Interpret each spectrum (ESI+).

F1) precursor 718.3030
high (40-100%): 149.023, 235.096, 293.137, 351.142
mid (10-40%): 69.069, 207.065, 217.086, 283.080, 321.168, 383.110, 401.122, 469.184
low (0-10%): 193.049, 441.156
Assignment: Best ion formula, uncertain: C36H48NO14+. tR 18.2 min.
Peak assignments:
  69.069: C5H9+
  149.023: C8H5O3+
  193.049: C10H9O4+
  207.065: C11H11O4+
  217.086: C13H13O3+
  235.096: C13H15O4+
  283.080: C13H15O7+
  293.137: C16H21O5+
  321.168: C18H25O5+
  351.142: C18H23O7+
  401.122: C21H21O8+
  469.184: C26H29O8+

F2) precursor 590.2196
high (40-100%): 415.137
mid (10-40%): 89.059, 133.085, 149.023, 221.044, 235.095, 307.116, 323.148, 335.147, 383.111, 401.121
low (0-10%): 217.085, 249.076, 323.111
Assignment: Ranked ion formulas (unconfirmed): C29H36NO12+ (100% of fragment height). Under C29H36NO12+: main product ions: 415.137 C22H23O8+, 401.121 C21H21O8+, 383.111 C21H19O7+, 335.147 C18H23O6+, 323.148 C17H23O6+, 323.111 C16H19O7+, 307.116 C16H19O6+, 249.076 C13H13O5+, 235.095 C13H15O4+, 221.044 C11H9O5+, 217.085 C13H13O3+, 149.023 C8H5O3+, 133.085 C6H13O3+, 89.059 C4H9O2+. tR 18.3 min.

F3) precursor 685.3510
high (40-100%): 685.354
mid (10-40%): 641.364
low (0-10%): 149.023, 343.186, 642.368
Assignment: C36H54NaO11+; most likely C36H54O11 as [M+Na]+. No structure assigned. tR 18.4 min.
Peak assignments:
  149.023: C8H5O3+
  343.186: C19H28NaO4+
  641.364: C35H54NaO9+ loss of CO2
  685.354: precursor

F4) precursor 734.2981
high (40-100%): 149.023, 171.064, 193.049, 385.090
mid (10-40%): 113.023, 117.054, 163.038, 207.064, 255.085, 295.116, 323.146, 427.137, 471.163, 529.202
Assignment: Low-mass fragments fit 117.054 C5H9O3+, 113.023 C5H5O3+. tR 18.7 min.

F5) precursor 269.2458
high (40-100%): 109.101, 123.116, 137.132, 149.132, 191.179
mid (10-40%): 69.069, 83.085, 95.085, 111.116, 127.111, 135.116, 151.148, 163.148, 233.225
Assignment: C17H33O2+; most likely C17H32O2 as [M+H]+. No structure assigned. tR 18.7 min.
Peak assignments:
  69.069: C5H9+
  83.085: C6H11+
  95.085: C7H11+
  109.101: C8H13+
  111.116: C8H15+
  123.116: C9H15+
  127.111: C8H15O+
  135.116: C10H15+
  137.132: C10H17+
  151.148: C11H19+
  191.179: C14H23+ loss of C3H10O2
  233.225: C17H29+ loss of 2 H2O
Candidates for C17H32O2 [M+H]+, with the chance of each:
  CC(O)CC1C(C)(O)CCC2C(C)(C)CCCC21C (0.12)
  CC1CC(C)(C)C2CCC(C)(O)C(CCO)C2(C)C1 (0.03)
  not listed (0.85)

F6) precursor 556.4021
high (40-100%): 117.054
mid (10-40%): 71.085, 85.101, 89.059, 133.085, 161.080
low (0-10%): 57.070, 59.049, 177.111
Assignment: [M+NH4]+ of C27H54O10; a weak lead is CCCCCCCCCCOCCOCCOCCOCCOCCOCCOCCOCC(=O)OC or something close to it. tR 18.8 min.
Peak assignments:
  57.070: C4H9+
  59.049: C3H7O+
  71.085: C5H11+
  85.101: C6H13+
  89.059: C4H9O2+
  117.054: C5H9O3+
  133.085: C6H13O3+
  161.080: C7H13O4+
  177.111: C8H17O4+
Candidates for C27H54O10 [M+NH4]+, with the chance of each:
  CCCCCCCCCCOCCOCCOCCOCCOCCOCCOCCOCC(=O)OC (0.60)
  not listed (0.40)

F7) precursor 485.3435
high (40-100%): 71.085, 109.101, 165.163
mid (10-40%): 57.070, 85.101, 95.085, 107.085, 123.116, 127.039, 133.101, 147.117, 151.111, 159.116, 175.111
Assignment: Ranked ion formulas (unconfirmed): C27H49O7+ (93% of fragment height). The first would be C27H48O7 as [M+H]+. Under C27H49O7+: main product ions: 175.111 C12H15O+, 165.163 C12H21+, 159.116 C12H15+, 151.111 C10H15O+, 147.117 C11H15+, 133.101 C10H13+, 127.039 C6H7O3+, 123.116 C9H15+, 109.101 C8H13+, 107.085 C8H11+, 95.085 C7H11+, 85.101 C6H13+, 71.085 C5H11+, 57.070 C4H9+. tR 18.8 min.

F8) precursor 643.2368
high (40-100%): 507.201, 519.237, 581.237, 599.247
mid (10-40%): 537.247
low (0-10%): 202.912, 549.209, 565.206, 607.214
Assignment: Ranked ion formulas (unconfirmed): C33H39O13+ (84% of fragment height); C34H35N4O9+ (83% of fragment height). The first would be C33H38O13 as [M+H]+. Under C33H39O13+: fragment formulas: 607.214 C33H35O11+, 599.247 C32H39O11+, 581.237 C32H37O10+, 565.206 C31H33O10+, 549.209 C31H33O9+, 537.247 C31H37O8+, 519.237 C31H35O7+, 507.201 C29H31O8+. Neutral losses: CO2 to 599.247. tR 19.0 min.

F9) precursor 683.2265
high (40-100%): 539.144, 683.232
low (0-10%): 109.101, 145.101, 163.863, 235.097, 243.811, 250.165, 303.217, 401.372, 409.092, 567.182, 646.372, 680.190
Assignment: The ion is C33H40NaO14+. This ion alone may not settle the call. tR 19.1 min.

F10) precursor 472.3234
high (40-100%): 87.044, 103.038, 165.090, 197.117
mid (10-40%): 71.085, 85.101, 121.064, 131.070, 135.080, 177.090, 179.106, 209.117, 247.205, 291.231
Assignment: [M+NH4]+ of C25H42O7; a weak lead is CCCCCCCCCc1ccc(OCCOCCOCCOCCOCC(=O)O)cc1 or something close to it. tR 19.2 min.
Peak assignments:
  71.085: C5H11+
  85.101: C6H13+
  87.044: C4H7O2+
  103.038: C4H7O3+
  121.064: C8H9O+
  131.070: C6H11O3+
  135.080: C9H11O+
  165.090: C10H13O2+
  177.090: C11H13O2+
  179.106: C11H15O2+
  197.117: C11H17O3+
  209.117: C12H17O3+
  247.205: C17H27O+
  291.231: C19H31O2+
Candidates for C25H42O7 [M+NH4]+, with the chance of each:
  CCCCCCCCCc1ccc(OCCOCCOCCOCCOCC(=O)O)cc1 (0.21)
  CCC(C)CCC(CC)c1ccc(OCCOCCOCCOCCOCC(=O)O)cc1 (0.09)
  CCCCCCC(C)(C)c1ccc(OCCOCCOCCOCCOCC(=O)O)cc1 (in silico) (0.05)
  not listed (0.65)

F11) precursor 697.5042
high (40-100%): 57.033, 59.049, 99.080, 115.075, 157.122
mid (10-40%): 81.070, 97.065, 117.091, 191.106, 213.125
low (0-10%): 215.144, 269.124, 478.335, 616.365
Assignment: Best ion formula, uncertain: C36H73O12+. tR 19.4 min.
Peak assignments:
  57.033: C3H5O+
  59.049: C3H7O+
  81.070: C6H9+
  97.065: C6H9O+
  99.080: C6H11O+
  115.075: C6H11O2+
  117.091: C6H13O2+
  157.122: C9H17O2+
  191.106: C12H15O2+
Candidates, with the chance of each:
  PPG (12), CC(O)COC(C)COC(C)COC(C)COC(C)COC(C)COC(C)COC(C)COC(C)COC(C)COC(C)COC(C)CO as [M+H-H2O]+ (0.11)
  C=CCOCC(C)OCC(C)OCC(C)OCC(C)OCC(C)OCC(C)OCC(C)OCC(C)OCC(C)OCC(C)OCC(C)O as [M+H]+ (in silico) (0.06)
  C=CCOC(C)COC(C)COC(C)COC(C)COC(C)COC(C)COC(C)COC(C)COC(C)COC(C)COC(C)CO as [M+H]+ (in silico) (0.05)
  C=CCOCC(C)OCC(C)OCC(C)OCC(C)OCC(C)O as [2M+H]+ (0.05)
  not listed (0.73)

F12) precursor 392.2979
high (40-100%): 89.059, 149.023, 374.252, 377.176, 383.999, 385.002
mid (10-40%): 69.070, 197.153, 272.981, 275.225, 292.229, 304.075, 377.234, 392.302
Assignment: Low-mass fragments fit 89.059 C4H9O2+, 69.070 C5H9+. Possible markers: 89.059 (polyethylene glycol unit). tR 19.7 min.

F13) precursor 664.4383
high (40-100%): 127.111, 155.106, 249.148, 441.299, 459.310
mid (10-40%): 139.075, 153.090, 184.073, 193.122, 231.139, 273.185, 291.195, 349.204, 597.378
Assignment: Low-mass fragments fit 155.106 C9H15O2+, 139.075 C8H11O2+, 127.111 C8H15O+. tR 20.1 min.

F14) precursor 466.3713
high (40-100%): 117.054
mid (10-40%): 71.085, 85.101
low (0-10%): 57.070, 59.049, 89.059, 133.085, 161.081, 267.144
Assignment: [M+NH4]+ of C24H48O7; a weak lead is CCCCCCCCCCCCCOCCOCCOCCOCCOCC(=O)OC or something close to it. tR 20.3 min.
Peak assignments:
  57.070: C4H9+
  59.049: C3H7O+
  71.085: C5H11+
  85.101: C6H13+
  117.054: C5H9O3+
  161.081: C7H13O4+
  267.144: C11H23O7+
Candidates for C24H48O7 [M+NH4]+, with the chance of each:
  CCCCCCCCCCCCCOCCOCCOCCOCCOCC(=O)OC (0.61)
  not listed (0.39)

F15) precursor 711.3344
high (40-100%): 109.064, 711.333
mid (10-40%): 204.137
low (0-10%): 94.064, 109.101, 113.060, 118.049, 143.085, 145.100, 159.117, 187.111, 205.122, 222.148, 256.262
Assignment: Low-mass fragments fit 145.100 C11H13+, 113.060 C6H9O2+, 109.064 C7H9O+, 94.064 C6H8N+. tR 20.4 min.

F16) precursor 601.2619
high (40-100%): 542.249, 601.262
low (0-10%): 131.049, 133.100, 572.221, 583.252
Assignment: Ranked ion formulas (unconfirmed): C33H37N4O7+ (69% of fragment height). tR 20.7 min.

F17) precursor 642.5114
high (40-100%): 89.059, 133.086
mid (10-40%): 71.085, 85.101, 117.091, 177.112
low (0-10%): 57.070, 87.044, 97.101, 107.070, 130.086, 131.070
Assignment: [M+NH4]+ of C33H68O10; a weak lead is CCCCCCCCCCCCCCCOCCOCCOCCOCCOCCOCCOCCOCCOCCO or something close to it. Class: Organooxygen compounds. tR 20.9 min.
Peak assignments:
  57.070: C4H9+
  71.085: C5H11+
  85.101: C6H13+
  87.044: C4H7O2+
  89.059: C4H9O2+
  97.101: C7H13+
  107.070: C4H11O3+
  117.091: C6H13O2+
  131.070: C6H11O3+
  133.086: C6H13O3+
  177.112: C8H17O4+
Candidates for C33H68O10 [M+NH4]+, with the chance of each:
  CCCCCCCCCCCCCCCOCCOCCOCCOCCOCCOCCOCCOCCOCCO (0.58)
  not listed (0.42)

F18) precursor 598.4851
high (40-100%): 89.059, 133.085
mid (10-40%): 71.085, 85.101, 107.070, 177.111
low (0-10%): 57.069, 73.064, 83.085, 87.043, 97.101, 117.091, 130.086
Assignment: [M+NH4]+ of C31H64O9; a weak lead is CCCCCCCCCCCCCCCOCCOCCOCCOCCOCCOCCOCCOCCO or something close to it. tR 21.0 min.
Peak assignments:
  57.069: C4H9+
  71.085: C5H11+
  73.064: C4H9O+
  83.085: C6H11+
  85.101: C6H13+
  87.043: C4H7O2+
  97.101: C7H13+
  107.070: C4H11O3+
  117.091: C6H13O2+
Candidates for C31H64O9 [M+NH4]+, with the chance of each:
  CCCCCCCCCCCCCCCOCCOCCOCCOCCOCCOCCOCCOCCO (0.63)
  not listed (0.37)

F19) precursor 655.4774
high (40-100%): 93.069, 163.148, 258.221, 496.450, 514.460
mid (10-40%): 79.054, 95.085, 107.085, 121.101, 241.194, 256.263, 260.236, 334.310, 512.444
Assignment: C36H68N2O6P+; most likely C36H67N2O6P as [M+H]+. No structure assigned. tR 21.1 min.
Peak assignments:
  79.054: C6H7+
  93.069: C7H9+
  95.085: C7H11+
  107.085: C8H11+
  121.101: C9H13+
  163.148: C12H19+
  241.194: C18H25+
  256.263: C16H34NO+
  258.221: C18H28N+
  260.236: C18H30N+
  334.310: C22H40NO+
  496.450: C34H58NO+
  512.444: C34H58NO2+
  514.460: C34H60NO2+

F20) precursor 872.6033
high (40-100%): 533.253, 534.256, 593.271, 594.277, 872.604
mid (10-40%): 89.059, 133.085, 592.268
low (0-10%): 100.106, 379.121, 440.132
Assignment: Best ion formula, uncertain: C45H87NNaO13+. This ion alone may not settle the call. Some main peaks are unassigned, so the spectrum may be mixed. tR 21.7 min.

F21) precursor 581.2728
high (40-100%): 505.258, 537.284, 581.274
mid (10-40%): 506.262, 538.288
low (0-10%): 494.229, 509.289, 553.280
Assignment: C34H37N4O5+; most likely C34H36N4O5 as [M+H]+. No structure assigned. Class: Tetrapyrroles and derivatives. tR 21.9 min.
Peak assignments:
  505.258: C32H33N4O2+ loss of C2H4O3
  509.289: C32H37N4O2+ loss of C2O3
  537.284: C33H37N4O3+ loss of CO2
  553.280: C33H37N4O4+ loss of CO
  581.274: precursor
Candidates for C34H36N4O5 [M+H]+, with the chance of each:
  C=CC1=C(C)c2cc3nc(c4c5[nH]c(cc6[nH]c(cc1n2)C(C)C6CC)c(C)c5C(=O)OC4=O)C(CCC(=O)OC)C3C (0.41)
  C=Cc1c2[nH]c(c1C)C=C1NC(=C3c4[nH]c(c(C)c4C(=O)C3C(=O)O)C=c3[nH]c(c(C)c3CC)=C2)C(CCC(=O)O)C1C (0.08)
  not listed (0.51)

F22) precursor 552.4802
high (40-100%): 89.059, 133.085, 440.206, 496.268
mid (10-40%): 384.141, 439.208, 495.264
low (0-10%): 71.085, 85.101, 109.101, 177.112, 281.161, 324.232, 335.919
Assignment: Best ion formula, uncertain: C30H66NO7+. Some main peaks are unassigned, so the spectrum may be mixed. tR 22.1 min.

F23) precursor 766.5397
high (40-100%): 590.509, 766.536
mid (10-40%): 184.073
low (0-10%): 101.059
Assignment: Best ion formula, uncertain: C41H77NNaO10+. tR 22.2 min.
Peak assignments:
  101.059: C5H9O2+
  590.509: C35H69NNaO4+
  766.536: precursor

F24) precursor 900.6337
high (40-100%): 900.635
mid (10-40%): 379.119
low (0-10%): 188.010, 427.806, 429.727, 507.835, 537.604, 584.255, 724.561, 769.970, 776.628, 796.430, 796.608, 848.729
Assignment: The ion is C47H91NNaO13+. This ion alone may not settle the call. tR 22.4 min.

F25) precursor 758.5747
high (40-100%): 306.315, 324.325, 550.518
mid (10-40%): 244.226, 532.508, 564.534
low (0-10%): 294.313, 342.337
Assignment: Ranked ion formulas (unconfirmed): C42H80NO10+ (86% of fragment height). The first would be C42H79NO10 as [M+H]+. Under C42H80NO10+: peaks explained: 564.534 C36H70NO3+, 550.518 C35H68NO3+, 532.508 C35H66NO2+, 342.337 C21H44NO2+, 324.325 C21H42NO+, 306.315 C21H40N+, 244.226 C14H30NO2+. tR 22.4 min.

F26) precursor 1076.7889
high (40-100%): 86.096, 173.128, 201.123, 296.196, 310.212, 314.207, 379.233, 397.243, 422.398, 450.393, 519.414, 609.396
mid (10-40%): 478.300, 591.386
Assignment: Low-mass fragments fit 173.128 C8H17N2O2+, 86.096 C5H12N+. Possible markers: 86.096 (leucine or isoleucine immonium). tR 22.7 min.

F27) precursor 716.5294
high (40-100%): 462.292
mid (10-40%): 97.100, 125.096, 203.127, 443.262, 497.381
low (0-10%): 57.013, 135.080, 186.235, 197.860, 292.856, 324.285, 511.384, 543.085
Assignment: Low-mass fragments fit 135.080 C9H11O+, 125.096 C8H13O+, 97.100 C7H13+. tR 22.8 min.

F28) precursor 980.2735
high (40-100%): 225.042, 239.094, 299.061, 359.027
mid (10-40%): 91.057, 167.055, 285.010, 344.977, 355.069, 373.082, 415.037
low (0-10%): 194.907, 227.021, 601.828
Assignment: Likely siloxane background ion. tR 22.9 min.

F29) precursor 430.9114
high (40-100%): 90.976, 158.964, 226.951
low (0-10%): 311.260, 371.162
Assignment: Likely salt cluster ion: C6H6O12Na7+. tR 24.7 min.

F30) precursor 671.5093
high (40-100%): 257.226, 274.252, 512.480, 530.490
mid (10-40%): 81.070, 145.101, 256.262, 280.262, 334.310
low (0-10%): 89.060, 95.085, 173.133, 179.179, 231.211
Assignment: Low-mass fragments fit 95.085 C7H11+, 89.060 C4H9O2+, 81.070 C6H9+. tR 24.7 min.

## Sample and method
Source given for the study: environmental samples
Acquired on: LTQ Orbitrap Elite
Material: bulk seawater dissolved organic matter
Extract: solid phase extraction, PPL 200 mg
Project: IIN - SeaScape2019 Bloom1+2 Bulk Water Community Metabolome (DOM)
